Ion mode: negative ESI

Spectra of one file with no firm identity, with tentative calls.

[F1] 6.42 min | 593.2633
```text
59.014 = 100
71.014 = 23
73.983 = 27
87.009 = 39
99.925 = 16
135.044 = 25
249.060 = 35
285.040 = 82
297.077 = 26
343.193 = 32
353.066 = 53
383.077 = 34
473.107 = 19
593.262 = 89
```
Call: Fragments with one fitting formula: 87.009 C3H3O3-, 71.014 C3H3O2-, 59.014 C2H3O2-.

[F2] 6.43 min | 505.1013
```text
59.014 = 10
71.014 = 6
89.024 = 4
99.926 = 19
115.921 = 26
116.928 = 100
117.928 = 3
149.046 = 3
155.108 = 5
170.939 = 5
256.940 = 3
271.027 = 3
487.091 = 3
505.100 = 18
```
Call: Fragments with one fitting formula: 71.014 C3H3O2-, 59.014 C2H3O2-.

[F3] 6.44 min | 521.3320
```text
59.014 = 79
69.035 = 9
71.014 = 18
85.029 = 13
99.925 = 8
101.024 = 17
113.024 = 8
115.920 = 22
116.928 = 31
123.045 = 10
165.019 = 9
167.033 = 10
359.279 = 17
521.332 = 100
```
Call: Tentative composition C26H49O10-.
Possible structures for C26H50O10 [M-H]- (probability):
polysorbate 20, CCCCCCCCCCCC(=O)OCCOCC(OCCO)C1OCC(OCCO)C1OCCO (16%)
other (84%)
Annotated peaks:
59.014: C2H3O2-
69.035: C4H5O-
71.014: C3H3O2-
85.029: C4H5O2-
101.024: C4H5O3-
113.024: C5H5O3-
123.045: C7H7O2-
165.019: C8H5O4-
359.279: C20H39O5- (C6H10O5 lost)
521.332: C26H49O10- precursor

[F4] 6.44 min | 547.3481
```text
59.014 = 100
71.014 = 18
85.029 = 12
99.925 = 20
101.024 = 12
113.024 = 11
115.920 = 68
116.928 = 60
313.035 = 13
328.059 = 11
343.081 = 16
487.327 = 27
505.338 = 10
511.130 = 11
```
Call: Tentative composition C28H51O10-. Some main peaks are unassigned, so the spectrum may be mixed.

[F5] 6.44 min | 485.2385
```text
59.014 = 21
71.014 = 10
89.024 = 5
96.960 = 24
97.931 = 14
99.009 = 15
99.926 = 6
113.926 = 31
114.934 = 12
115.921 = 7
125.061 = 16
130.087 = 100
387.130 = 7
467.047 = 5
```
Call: Fragments with one fitting formula: 130.087 C6H12NO2-, 125.061 C7H9O2-, 99.009 C4H3O3-, 89.024 C3H5O3-, 71.014 C3H3O2-, 59.014 C2H3O2-.

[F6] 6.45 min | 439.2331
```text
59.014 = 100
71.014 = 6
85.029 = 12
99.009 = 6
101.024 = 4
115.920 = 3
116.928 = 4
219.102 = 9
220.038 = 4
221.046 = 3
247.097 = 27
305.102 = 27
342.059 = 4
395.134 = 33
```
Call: Tentative composition C23H35O8-.
Annotated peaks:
59.014: C2H3O2-
71.014: C3H3O2-
85.029: C4H5O2-
99.009: C4H3O3-
219.102: C13H15O3-
247.097: C14H15O4- (C9H20O4 lost)

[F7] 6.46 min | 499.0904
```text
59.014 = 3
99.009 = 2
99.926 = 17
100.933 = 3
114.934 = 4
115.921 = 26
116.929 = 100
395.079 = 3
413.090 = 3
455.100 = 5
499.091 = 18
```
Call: Likely inorganic or metal-containing ion.

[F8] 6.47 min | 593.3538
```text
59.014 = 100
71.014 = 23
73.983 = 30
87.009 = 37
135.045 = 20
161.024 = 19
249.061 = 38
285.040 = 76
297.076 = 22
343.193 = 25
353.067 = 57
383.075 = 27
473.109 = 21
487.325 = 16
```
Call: Tentative composition C29H53O12-. This ion alone may not settle the call.
Annotated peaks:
59.014: C2H3O2-
71.014: C3H3O2-
87.009: C3H3O3-
135.045: C8H7O2-
161.024: C9H5O3-
249.061: C9H13O8-
297.076: C17H13O5-

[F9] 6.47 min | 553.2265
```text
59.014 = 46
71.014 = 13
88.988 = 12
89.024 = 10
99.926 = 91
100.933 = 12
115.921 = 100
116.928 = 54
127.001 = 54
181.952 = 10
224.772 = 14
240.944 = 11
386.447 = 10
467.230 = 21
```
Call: Fragments with one fitting formula: 89.024 C3H5O3-, 71.014 C3H3O2-, 59.014 C2H3O2-.

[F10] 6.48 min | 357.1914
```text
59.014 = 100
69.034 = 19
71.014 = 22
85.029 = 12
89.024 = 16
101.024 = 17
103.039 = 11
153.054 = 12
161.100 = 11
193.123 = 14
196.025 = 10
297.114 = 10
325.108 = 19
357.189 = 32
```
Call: Likely formula C18H30O7 ([M-H]-, ion C18H29O7-).
Annotated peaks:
59.014: C2H3O2-
69.034: C4H5O-
71.014: C3H3O2-
85.029: C4H5O2-
89.024: C3H5O3-
101.024: C4H5O3-
103.039: C4H7O3-
193.123: C12H17O2- (C6H12O5 lost)
357.189: C18H29O7- precursor

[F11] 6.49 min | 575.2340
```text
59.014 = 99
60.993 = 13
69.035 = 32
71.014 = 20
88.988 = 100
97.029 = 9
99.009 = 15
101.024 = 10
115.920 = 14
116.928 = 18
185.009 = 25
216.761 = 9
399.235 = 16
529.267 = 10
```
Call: Formula candidates: C27H43O9S2- 0.27. Fragments with one fitting formula: 101.024 C4H5O3-, 99.009 C4H3O3-, 97.029 C5H5O2-, 71.014 C3H3O2-, 69.035 C4H5O-, 59.014 C2H3O2-.

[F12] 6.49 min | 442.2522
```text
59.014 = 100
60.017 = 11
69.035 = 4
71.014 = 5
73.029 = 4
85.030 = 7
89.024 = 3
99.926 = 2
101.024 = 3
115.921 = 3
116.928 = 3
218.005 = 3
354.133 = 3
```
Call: Likely formula C23H38O8 ([M-H]-, ion C23H37O8-). The selected precursor is its M+1 isotope peak.

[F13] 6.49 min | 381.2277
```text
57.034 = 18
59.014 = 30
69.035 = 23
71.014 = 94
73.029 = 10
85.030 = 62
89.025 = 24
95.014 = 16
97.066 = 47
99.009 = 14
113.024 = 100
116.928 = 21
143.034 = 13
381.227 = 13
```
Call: Likely formula C21H34O6 ([M-H]-, ion C21H33O6-).
Annotated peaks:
57.034: C3H5O-
59.014: C2H3O2-
69.035: C4H5O-
71.014: C3H3O2-
73.029: C3H5O2-
85.030: C4H5O2-
89.025: C3H5O3-
95.014: C5H3O2-
97.066: C6H9O-
99.009: C4H3O3-
113.024: C5H5O3-
143.034: C6H7O4-
381.227: C21H33O6- precursor

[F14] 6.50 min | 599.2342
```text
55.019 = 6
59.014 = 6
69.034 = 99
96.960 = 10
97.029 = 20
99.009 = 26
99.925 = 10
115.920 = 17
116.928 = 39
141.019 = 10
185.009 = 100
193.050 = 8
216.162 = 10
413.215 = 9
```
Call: Tentative composition C28H39O14-.
Annotated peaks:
55.019: C3H3O-
59.014: C2H3O2-
69.034: C4H5O-
97.029: C5H5O2-
99.009: C4H3O3-
141.019: C6H5O4-
185.009: C7H5O6-
193.050: C10H9O4-

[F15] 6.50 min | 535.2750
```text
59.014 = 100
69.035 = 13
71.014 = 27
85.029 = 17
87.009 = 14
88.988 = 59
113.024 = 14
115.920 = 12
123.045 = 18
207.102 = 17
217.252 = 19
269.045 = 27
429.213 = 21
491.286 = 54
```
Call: Tentative composition C25H43O12-.
Annotated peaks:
59.014: C2H3O2-
69.035: C4H5O-
71.014: C3H3O2-
85.029: C4H5O2-
87.009: C3H3O3-
88.988: C2HO4-
113.024: C5H5O3-
123.045: C7H7O2-
207.102: C12H15O3-
269.045: C15H9O5-
429.213: C21H33O9- (C4H10O3 lost)
491.286: C24H43O10- (CO2 lost)

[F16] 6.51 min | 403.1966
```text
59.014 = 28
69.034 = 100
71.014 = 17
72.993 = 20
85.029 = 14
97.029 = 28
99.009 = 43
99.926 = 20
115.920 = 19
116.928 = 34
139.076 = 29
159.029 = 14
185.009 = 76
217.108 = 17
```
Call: Tentative composition C19H31O9-.
Annotated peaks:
59.014: C2H3O2-
69.034: C4H5O-
71.014: C3H3O2-
72.993: C2HO3-
85.029: C4H5O2-
97.029: C5H5O2-
99.009: C4H3O3-
139.076: C8H11O2-
159.029: C6H7O5-
185.009: C7H5O6-
217.108: C10H17O5- (C9H14O4 lost)

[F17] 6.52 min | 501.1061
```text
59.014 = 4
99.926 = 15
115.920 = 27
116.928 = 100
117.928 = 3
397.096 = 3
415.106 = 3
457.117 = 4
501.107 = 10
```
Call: Likely inorganic or metal-containing ion.

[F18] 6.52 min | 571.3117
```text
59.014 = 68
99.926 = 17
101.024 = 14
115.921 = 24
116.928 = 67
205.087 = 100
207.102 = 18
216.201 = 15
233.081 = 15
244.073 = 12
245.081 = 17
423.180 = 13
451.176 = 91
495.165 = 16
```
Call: Tentative composition C29H47O11-.
Annotated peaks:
59.014: C2H3O2-
101.024: C4H5O3-
205.087: C12H13O3-
207.102: C12H15O3-
233.081: C13H13O4-
244.073: C14H12O4-•
245.081: C14H13O4-

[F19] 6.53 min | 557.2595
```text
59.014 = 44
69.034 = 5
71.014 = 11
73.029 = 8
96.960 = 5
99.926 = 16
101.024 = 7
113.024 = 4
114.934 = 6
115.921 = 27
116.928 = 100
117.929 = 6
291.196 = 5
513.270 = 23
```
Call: Tentative composition C27H41O12-. Some main peaks are unassigned, so the spectrum may be mixed.

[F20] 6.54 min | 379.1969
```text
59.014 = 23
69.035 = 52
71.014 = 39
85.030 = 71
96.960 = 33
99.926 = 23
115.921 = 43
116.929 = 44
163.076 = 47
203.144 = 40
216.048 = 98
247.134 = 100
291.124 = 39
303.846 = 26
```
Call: Likely formula C16H30O7 ([M+HCOO]-, ion C17H31O9-). This ion alone may not settle the call.
Annotated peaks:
59.014: C2H3O2-
69.035: C4H5O-
71.014: C3H3O2-
85.030: C4H5O2-
163.076: C10H11O2-
203.144: C14H19O- (C3H12O8 lost)
247.134: C15H19O3- (C2H12O6 lost)
291.124: C16H19O5- (CH12O4 lost)

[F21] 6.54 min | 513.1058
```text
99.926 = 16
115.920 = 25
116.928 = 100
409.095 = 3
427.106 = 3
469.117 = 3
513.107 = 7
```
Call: Likely inorganic or metal-containing ion.

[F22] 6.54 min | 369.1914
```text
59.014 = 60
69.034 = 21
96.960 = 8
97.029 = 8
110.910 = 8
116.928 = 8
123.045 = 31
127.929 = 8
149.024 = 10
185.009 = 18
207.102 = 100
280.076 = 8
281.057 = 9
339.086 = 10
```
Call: Tentative composition C19H29O7-.
Annotated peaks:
59.014: C2H3O2-
69.034: C4H5O-
97.029: C5H5O2-
123.045: C7H7O2-
149.024: C8H5O3-
185.009: C7H5O6- (C12H24O lost)
207.102: C12H15O3- (C7H14O4 lost)

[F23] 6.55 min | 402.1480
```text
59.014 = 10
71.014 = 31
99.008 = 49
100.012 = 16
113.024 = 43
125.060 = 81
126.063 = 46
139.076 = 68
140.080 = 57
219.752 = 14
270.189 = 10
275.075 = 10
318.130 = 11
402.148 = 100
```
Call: Likely formula C18H26O10 ([M-H]-, ion C18H25O10-). The selected precursor is its M+1 isotope peak.

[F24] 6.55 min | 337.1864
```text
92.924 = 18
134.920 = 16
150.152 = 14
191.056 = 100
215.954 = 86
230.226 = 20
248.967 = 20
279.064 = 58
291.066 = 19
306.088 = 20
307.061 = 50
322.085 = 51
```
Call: Composition C15H29O8-; not identified further. This ion alone may not settle the call. Some main peaks are unassigned, so the spectrum may be mixed.

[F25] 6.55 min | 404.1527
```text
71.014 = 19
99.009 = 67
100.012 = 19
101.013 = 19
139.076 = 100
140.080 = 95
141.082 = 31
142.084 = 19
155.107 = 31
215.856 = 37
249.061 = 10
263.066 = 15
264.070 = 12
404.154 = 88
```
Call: Fragments with one fitting formula: 155.107 C9H15O2-, 139.076 C8H11O2-, 99.009 C4H3O3-, 71.014 C3H3O2-.

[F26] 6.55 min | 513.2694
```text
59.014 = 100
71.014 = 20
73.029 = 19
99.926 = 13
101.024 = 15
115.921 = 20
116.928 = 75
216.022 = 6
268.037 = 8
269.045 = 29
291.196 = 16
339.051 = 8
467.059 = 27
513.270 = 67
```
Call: Tentative composition C26H41O10-.
Annotated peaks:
59.014: C2H3O2-
71.014: C3H3O2-
73.029: C3H5O2-
101.024: C4H5O3-
269.045: C15H9O5-
291.196: C18H27O3-
513.270: C26H41O10- precursor

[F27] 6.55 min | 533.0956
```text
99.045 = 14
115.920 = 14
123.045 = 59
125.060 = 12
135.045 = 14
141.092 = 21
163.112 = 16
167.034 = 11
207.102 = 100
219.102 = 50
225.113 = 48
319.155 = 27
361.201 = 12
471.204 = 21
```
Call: Formula candidates: C21H25O14S- 0.08. Fragments with one fitting formula: 163.112 C11H15O-, 141.092 C8H13O2-, 125.060 C7H9O2-, 123.045 C7H7O2-, 99.045 C5H7O2-.

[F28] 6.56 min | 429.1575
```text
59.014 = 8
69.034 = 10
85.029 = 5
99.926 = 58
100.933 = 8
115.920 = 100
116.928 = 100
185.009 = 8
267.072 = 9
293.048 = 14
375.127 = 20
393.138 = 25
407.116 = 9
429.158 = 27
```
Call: Fragments with one fitting formula: 85.029 C4H5O2-, 69.034 C4H5O-, 59.014 C2H3O2-.

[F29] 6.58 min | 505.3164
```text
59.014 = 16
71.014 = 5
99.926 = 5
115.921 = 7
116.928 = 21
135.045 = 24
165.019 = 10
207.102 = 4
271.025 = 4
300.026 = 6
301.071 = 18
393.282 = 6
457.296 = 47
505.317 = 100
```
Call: Tentative composition C29H45O7-.
Annotated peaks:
59.014: C2H3O2-
71.014: C3H3O2-
135.045: C8H7O2-
165.019: C8H5O4-
207.102: C12H15O3-
457.296: C28H41O5- (CH4O2 lost)
505.317: C29H45O7- precursor
